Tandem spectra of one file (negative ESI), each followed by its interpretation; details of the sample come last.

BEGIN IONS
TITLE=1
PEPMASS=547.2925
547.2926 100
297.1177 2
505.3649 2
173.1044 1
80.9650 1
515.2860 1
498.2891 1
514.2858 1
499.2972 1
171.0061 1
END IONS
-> Ion formula probably C27H49O7P2-. This scan alone may not settle the call. Retention time: 261 s. Collision energy 30.

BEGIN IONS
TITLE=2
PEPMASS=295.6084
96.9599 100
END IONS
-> Reads as inorganic or metal-containing ion. Retention time: 266 s. Collision energy 30.

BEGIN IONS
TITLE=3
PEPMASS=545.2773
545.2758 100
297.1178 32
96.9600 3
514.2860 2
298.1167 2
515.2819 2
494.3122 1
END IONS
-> C27H45O9S-; most likely C27H46O9S as [M-H]-. No structure assigned. This scan alone may not settle the call. Retention time: 265 s. Collision energy 30.
Candidates for C27H46O9S [M-H]-, with the chance of each: 0.14 COC1OC(OC)C(O)(CCC2C(=COS(=O)(=O)O)CCC3C2(C)CCC2C(C)(C)CCCC23C)C1O | 0.86 other
Peak formulas, by exact mass: m/z 96.9600 HO4S- | m/z 297.1178 C11H21O9- | m/z 545.2758 C27H45O9S- (precursor)

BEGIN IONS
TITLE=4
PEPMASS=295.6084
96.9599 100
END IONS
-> Reads as inorganic or metal-containing ion. Retention time: 262 s. Collision energy 30.

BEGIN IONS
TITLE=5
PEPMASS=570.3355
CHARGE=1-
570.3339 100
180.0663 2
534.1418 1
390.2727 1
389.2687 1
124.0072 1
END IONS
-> Ion formula probably C33H46NO7-. The selected precursor is its M+2 isotope peak. Retention time: 268 s. Collision energy 30.

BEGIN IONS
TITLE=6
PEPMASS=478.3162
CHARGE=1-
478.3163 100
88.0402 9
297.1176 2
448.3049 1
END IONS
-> C27H44NO6-; most likely C27H45NO6 as [M-H]-. No structure assigned. Likely class: Steroids and steroid derivatives. Retention time: 263 s. Collision energy 30.
Candidates for C27H45NO6 [M-H]-, with the chance of each: 0.18 Cholylsarcosine, CC(CCC(=O)N(C)CC(=O)O)C1CCC2C3C(O)CC4CC(O)CCC4(C)C3CC(O)C12C | 0.15 Ala-CA, CC(NC(=O)CCC(C)C1CCC2C3C(O)CC4CC(O)CCC4(C)C3CC(O)C12C)C(=O)O | 0.07 Ala-aMCA, CC(NC(=O)CCC(C)C1CCC2C3C(O)C(O)C4CC(O)CCC4(C)C3CCC12C)C(=O)O (in silico) | 0.05 CNCC(=O)OC1CCC2(C)C(C1)CC(O)C1C2CC(O)C2(C)C(C(C)CCC(=O)O)CCC12 | 0.55 other
Peak formulas, by exact mass: m/z 88.0402 C3H6NO2- | m/z 448.3049 C26H42NO5- (CH2O lost) | m/z 478.3163 C27H44NO6- (precursor)

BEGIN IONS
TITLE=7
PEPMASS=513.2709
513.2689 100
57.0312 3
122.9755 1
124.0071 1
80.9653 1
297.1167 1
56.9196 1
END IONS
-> Ion formula probably C26H41O10-. This ion alone may not settle the call. Retention time: 262 s. Collision energy 30.

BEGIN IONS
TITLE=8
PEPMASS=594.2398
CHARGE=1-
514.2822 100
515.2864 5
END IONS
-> C26H44NO10S2-; most likely C26H45NO10S2 as [M-H]-. No structure assigned. Retention time: 263 s. Collision energy 30.
Candidates for C26H45NO10S2 [M-H]-, with the chance of each: 0.12 CC(CCC(=O)NCCS(=O)(=O)O)C1CCC2C3C(OS(=O)(=O)O)CC4CC(O)CCC4(C)C3CC(O)C12C | 0.10 CC(CCC(=O)NCCS(=O)(=O)O)C1CCC2C3C(OS(=O)(=O)O)C(O)C4CC(O)CCC4(C)C3CCC12C | 0.10 3-Sulfocholyltaurine, CC(CCC(=O)NCCS(=O)(=O)O)C1CCC2C3C(O)CC4CC(OS(=O)(=O)O)CCC4(C)C3CC(O)C12C | 0.68 other
Peak formulas, by exact mass: m/z 514.2822 C26H44NO7S- (SO3 lost)

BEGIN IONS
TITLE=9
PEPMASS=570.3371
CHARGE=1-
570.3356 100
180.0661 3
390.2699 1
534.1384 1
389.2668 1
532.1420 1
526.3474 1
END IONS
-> Ion formula probably C30H49O10-. The selected precursor is its M+1 isotope peak. Retention time: 267 s. Collision energy 30.

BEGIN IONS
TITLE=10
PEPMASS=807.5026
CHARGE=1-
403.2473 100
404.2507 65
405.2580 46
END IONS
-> Ion formula probably C48H71O10-. Retention time: 274 s. Collision energy 30.
Peak formulas, by exact mass: m/z 403.2473 C24H35O5- | m/z 404.2507 C31H32-• | m/z 405.2580 C31H33-

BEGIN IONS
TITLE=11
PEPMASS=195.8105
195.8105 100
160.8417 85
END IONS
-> Reads as inorganic or metal-containing ion. Retention time: 270 s. Collision energy 30.

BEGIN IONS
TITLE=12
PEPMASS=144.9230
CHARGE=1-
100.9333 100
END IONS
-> Reads as inorganic or metal-containing ion. This scan alone may not settle the call. Retention time: 269 s. Collision energy 30.

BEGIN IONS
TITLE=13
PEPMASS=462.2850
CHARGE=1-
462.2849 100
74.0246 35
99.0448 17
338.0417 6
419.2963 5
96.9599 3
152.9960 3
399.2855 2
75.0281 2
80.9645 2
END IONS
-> C26H40NO6-; most likely C26H41NO6 as [M-H]-. No structure assigned. Likely class: Steroids and steroid derivatives. This scan alone may not settle the call. Retention time: 260 s. Collision energy 30.
Candidates for C26H41NO6 [M-H]-, with the chance of each: 0.30 7-oxo-glycodeoxycholate, CC(CCC(=O)NCC(=O)O)C1CCC2C3C(=O)CC4CC(O)CCC4(C)C3CC(O)C12C | 0.05 CC(CCC(=O)NCC(=O)O)C1CCC2C3C(O)CC4CC(=O)CCC4(C)C3CC(O)C12C (in silico) | 0.04 Glyco-delta22-omega-muricholic acid, CC(C=CC(=O)NCC(=O)O)C1CCC2C3C(O)C(O)C4CC(O)CCC4(C)C3CCC12C | 0.61 other
Peak formulas, by exact mass: m/z 74.0246 C2H4NO2- | m/z 99.0448 C5H7O2- | m/z 462.2849 C26H40NO6- (precursor)

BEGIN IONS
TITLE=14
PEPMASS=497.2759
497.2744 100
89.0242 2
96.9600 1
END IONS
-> Ion formula probably C26H41O9-. This ion alone may not settle the call. Retention time: 267 s. Collision energy 30.
Peak formulas, by exact mass: m/z 89.0242 C3H5O3- | m/z 497.2744 C26H41O9- (precursor)

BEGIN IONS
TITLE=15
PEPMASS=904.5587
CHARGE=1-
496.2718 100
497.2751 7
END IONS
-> Ion formula probably C50H82NO11S-. Likely class: Steroids and steroid derivatives. Retention time: 272 s. Collision energy 30.
Candidates for C50H83NO11S [M-H]-, with the chance of each: 0.18 CC(CCC(=O)OC1CCC2(C)C(C1)CC(O)C1C2CC(O)C2(C)C(C(C)CCC(=O)NCCS(=O)(=O)O)CCC12)C1CCC2C3C(O)CC4CC(O)CCC4(C)C3CC(O)C12C | 0.06 CC(CCC(=O)NCCS(=O)(=O)OC1CCC2(C)C(C1)CC(O)C1C2CC(O)C2(C)C(C(C)CCC(=O)O)CCC12)C1CCC2C3C(O)CC4CC(O)CCC4(C)C3CC(O)C12C | 0.76 other
Peak formulas, by exact mass: m/z 496.2718 C26H42NO6S-

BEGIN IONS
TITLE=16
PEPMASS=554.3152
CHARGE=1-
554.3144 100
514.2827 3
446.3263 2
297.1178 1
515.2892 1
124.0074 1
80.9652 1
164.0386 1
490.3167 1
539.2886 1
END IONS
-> C29H48NO7S-; most likely C29H49NO7S as [M-H]-. No structure assigned. This scan alone may not settle the call. Retention time: 261 s. Collision energy 30.
Peak formulas, by exact mass: m/z 80.9652 HO3S- | m/z 124.0074 C2H6NO3S- | m/z 164.0386 C5H10NO3S- | m/z 297.1178 C18H19NOS-• | m/z 446.3263 C27H44NO4- | m/z 490.3167 C28H44NO6- (CH4OS lost) | m/z 514.2827 C26H44NO7S- (C3H4 lost) | m/z 554.3144 C29H48NO7S- (precursor)

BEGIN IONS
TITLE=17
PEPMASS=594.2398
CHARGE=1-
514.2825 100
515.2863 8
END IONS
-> Ion formula probably C26H44NO10S2-. Likely class: Steroids and steroid derivatives. Retention time: 272 s. Collision energy 30.
Peak formulas, by exact mass: m/z 514.2825 C26H44NO7S- (SO3 lost)

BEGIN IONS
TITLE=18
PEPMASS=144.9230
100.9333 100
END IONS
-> Reads as inorganic or metal-containing ion. Retention time: 264 s. Collision energy 30.

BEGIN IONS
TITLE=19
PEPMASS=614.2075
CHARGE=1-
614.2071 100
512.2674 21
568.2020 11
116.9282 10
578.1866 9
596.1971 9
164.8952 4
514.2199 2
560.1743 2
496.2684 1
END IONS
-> Neutral losses: H2O to 596.1971, 2 H2O to 578.1866, CH2O2 to 568.2020. No formula scored well. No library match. Retention time: 262 s. Collision energy 30.

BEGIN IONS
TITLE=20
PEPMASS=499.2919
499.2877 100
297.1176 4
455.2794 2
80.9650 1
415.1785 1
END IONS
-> Ion formula probably C26H44NO6S-. The selected precursor is its M+1 isotope peak. Retention time: 270 s. Collision energy 30.

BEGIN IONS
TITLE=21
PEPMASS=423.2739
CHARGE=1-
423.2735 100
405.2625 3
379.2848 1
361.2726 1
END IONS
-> [M-H]- of C24H40O6; a weak lead is CC(CCC(=O)O)C1CCC2C3C(O)C(O)C4CC(O)CCC4(C)C3CC(O)C12C or something close to it. Retention time: 272 s. Collision energy 30.
Candidates for C24H40O6 [M-H]-, with the chance of each: 0.17 CC(CCC(=O)O)C1CCC2C3C(O)C(O)C4CC(O)CCC4(C)C3CC(O)C12C | 0.05 CC(CCC(=O)O)C1(O)CCC2C3C(O)CC4CC(O)CCC4(C)C3CC(O)C21C | 0.04 CC(CCC(=O)O)C1CCC2C3CCC4CC(O)(O)C(O)(O)CC4(C)C3CCC12C | 0.74 other
Peak formulas, by exact mass: m/z 379.2848 C23H39O4- (CO2 lost) | m/z 405.2625 C24H37O5- (H2O lost) | m/z 423.2735 C24H39O6- (precursor)

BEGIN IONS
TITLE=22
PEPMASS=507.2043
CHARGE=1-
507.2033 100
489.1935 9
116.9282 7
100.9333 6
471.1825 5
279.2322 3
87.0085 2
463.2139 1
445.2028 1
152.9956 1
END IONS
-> Neutral losses: H2O to 489.1935, 2 H2O to 471.1825, CO2 to 463.2139. No formula scored well. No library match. Retention time: 273 s. Collision energy 30.

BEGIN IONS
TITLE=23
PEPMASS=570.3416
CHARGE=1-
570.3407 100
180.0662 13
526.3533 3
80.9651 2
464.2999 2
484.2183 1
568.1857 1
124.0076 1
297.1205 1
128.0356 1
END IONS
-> Likely Tyr-CA, CC(CCC(=O)NC(Cc1ccc(O)cc1)C(=O)O)C1CCC2C3C(O)CC4CC(O)CCC4(C)C3CC(O)C12C or a close isomer (C33H49NO7, [M-H]-). Likely class: Steroids and steroid derivatives. Retention time: 261 s. Collision energy 30.
Candidates for C33H49NO7 [M-H]-, with the chance of each: 0.10 Tyr-CA, CC(CCC(=O)NC(Cc1ccc(O)cc1)C(=O)O)C1CCC2C3C(O)CC4CC(O)CCC4(C)C3CC(O)C12C | 0.05 Tyr-aMCA, CC(CCC(=O)NC(Cc1ccc(O)cc1)C(=O)O)C1CCC2C3C(O)C(O)C4CC(O)CCC4(C)C3CCC12C (in silico) | 0.03 CC(CCC(=O)NC(Cc1ccc(O)cc1)C(=O)O)C1C(O)CC2C3C(O)CC4CC(O)CCC4(C)C3CCC21C (in silico) | 0.82 other
Peak formulas, by exact mass: m/z 128.0356 C5H6NO3- | m/z 180.0662 C9H10NO3- | m/z 464.2999 C26H42NO6- | m/z 526.3533 C32H48NO5- (CO2 lost) | m/z 570.3407 C33H48NO7- (precursor)

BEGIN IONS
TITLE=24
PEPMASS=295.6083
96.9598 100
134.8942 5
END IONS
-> Reads as inorganic or metal-containing ion. Retention time: 271 s. Collision energy 30.

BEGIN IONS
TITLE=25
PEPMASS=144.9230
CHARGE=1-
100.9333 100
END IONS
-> Reads as inorganic or metal-containing ion. This scan alone may not settle the call. Retention time: 273 s. Collision energy 30.

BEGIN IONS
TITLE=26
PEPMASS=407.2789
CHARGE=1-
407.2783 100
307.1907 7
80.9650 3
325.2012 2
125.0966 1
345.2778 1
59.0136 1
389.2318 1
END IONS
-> Ion formula probably C24H39O5-. Possibly formed in the source. Retention time: 269 s. Collision energy 30.
Peak formulas, by exact mass: m/z 59.0136 C2H3O2- | m/z 125.0966 C8H13O- | m/z 307.1907 C18H27O4- | m/z 325.2012 C18H29O5- (C6H10 lost) | m/z 407.2783 C24H39O5- (precursor)

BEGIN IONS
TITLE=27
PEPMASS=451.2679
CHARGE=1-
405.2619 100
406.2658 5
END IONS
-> The ion is C25H39O7-. Retention time: 274 s. Collision energy 30.

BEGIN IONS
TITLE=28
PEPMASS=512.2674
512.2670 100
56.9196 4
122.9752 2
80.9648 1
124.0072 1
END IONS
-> Ion formula probably C26H42NO7S-. Possibly formed in the source. Retention time: 272 s. Collision energy 30.

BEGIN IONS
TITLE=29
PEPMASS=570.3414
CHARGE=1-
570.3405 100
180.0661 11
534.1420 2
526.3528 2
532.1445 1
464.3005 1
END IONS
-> Likely Tyr-CA, CC(CCC(=O)NC(Cc1ccc(O)cc1)C(=O)O)C1CCC2C3C(O)CC4CC(O)CCC4(C)C3CC(O)C12C or a close isomer (C33H49NO7, [M-H]-). Likely class: Steroids and steroid derivatives. Retention time: 266 s. Collision energy 30.
Candidates for C33H49NO7 [M-H]-, with the chance of each: 0.10 Tyr-CA, CC(CCC(=O)NC(Cc1ccc(O)cc1)C(=O)O)C1CCC2C3C(O)CC4CC(O)CCC4(C)C3CC(O)C12C | 0.05 Tyr-aMCA, CC(CCC(=O)NC(Cc1ccc(O)cc1)C(=O)O)C1CCC2C3C(O)C(O)C4CC(O)CCC4(C)C3CCC12C (in silico) | 0.03 CC(CCC(=O)NC(Cc1ccc(O)cc1)C(=O)O)C1C(O)CC2C3C(O)CC4CC(O)CCC4(C)C3CCC21C (in silico) | 0.82 other
Peak formulas, by exact mass: m/z 180.0661 C9H10NO3- | m/z 464.3005 C26H42NO6- | m/z 526.3528 C32H48NO5- (CO2 lost) | m/z 570.3405 C33H48NO7- (precursor)

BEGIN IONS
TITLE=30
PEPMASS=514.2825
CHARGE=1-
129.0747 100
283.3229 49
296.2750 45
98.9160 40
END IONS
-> Ion formula probably C26H44NO7S-. This scan alone may not settle the call. Retention time: 260 s. Collision energy 30.

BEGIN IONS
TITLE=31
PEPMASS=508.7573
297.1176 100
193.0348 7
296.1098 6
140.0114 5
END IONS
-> Reads as multiply charged ion. This ion alone may not settle the call. The spectrum may be mixed. Retention time: 263 s. Collision energy 30.

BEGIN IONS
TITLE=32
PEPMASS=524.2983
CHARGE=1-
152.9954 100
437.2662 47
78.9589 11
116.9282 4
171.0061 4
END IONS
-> Tentatively the lipid LPS 18:0 (C24H48NO9P, [M-H]-). Retention time: 268 s. Collision energy 30.
Peak formulas, by exact mass: m/z 78.9589 O3P- | m/z 152.9954 C3H6O5P- | m/z 171.0061 C3H8O6P- | m/z 437.2662 C21H42O7P- (C3H5NO2 lost)

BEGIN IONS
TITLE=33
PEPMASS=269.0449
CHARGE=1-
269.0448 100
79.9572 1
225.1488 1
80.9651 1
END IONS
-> The ion is C15H9O5-. Possibly formed in the source. Retention time: 270 s. Collision energy 30.

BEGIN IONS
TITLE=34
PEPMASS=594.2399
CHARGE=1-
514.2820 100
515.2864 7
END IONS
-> C26H44NO10S2-; most likely C26H45NO10S2 as [M-H]-. No structure assigned. Likely class: Steroids and steroid derivatives. Retention time: 268 s. Collision energy 30.
Candidates for C26H45NO10S2 [M-H]-, with the chance of each: 0.12 CC(CCC(=O)NCCS(=O)(=O)O)C1CCC2C3C(OS(=O)(=O)O)CC4CC(O)CCC4(C)C3CC(O)C12C | 0.10 CC(CCC(=O)NCCS(=O)(=O)O)C1CCC2C3C(OS(=O)(=O)O)C(O)C4CC(O)CCC4(C)C3CCC12C | 0.10 3-Sulfocholyltaurine, CC(CCC(=O)NCCS(=O)(=O)O)C1CCC2C3C(O)CC4CC(OS(=O)(=O)O)CCC4(C)C3CC(O)C12C | 0.68 other
Peak formulas, by exact mass: m/z 514.2820 C26H44NO7S- (SO3 lost)

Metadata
Organism or sample type: Mus musculus
Acquired on: Thermo Orbitrap Exploris 120
Sample: material: ileal contents; time: 8 weeks; extract: 80% methanol-water; dose: 12 mg/kg; strain: C57BL/6J; treatment: sodium fluoride (gavage)
Data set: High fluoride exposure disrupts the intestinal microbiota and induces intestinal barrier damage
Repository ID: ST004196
